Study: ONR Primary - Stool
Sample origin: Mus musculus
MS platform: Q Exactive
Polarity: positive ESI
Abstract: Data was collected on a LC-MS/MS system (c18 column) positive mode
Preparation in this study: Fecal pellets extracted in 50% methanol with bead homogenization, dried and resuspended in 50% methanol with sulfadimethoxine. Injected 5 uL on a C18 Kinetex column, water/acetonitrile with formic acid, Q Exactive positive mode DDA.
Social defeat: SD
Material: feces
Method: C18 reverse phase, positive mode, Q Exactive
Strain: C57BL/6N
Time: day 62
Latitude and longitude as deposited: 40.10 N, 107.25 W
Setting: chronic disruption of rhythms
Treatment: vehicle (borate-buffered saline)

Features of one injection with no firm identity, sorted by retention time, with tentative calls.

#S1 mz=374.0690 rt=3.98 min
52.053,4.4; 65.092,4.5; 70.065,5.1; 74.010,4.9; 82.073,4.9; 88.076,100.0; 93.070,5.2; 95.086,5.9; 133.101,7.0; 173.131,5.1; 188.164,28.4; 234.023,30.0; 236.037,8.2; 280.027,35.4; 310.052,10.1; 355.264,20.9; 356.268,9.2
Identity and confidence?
Low-mass fragments fit 133.101 C10H13+, 95.086 C7H11+, 93.070 C7H9+, 88.076 C4H10NO+, 70.065 C4H8N+. Formula candidates: C18H16NO6S+ (score 0.65, explains 61%); C21H13ClN3O2+ (score 0.34, explains 61%). If right, neutral C18H15NO6S, [M+H]+.

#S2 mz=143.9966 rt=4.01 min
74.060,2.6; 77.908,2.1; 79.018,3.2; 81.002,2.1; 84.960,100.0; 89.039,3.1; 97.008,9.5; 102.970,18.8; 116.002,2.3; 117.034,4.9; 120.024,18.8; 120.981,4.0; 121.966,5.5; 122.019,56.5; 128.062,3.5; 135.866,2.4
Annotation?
Reads as inorganic or metal-containing ion. This scan alone may not settle the call. Confidence 0.78.

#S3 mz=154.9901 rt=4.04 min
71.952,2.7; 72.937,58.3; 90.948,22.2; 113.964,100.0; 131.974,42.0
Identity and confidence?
Reads as inorganic or metal-containing ion. Confidence 0.80.
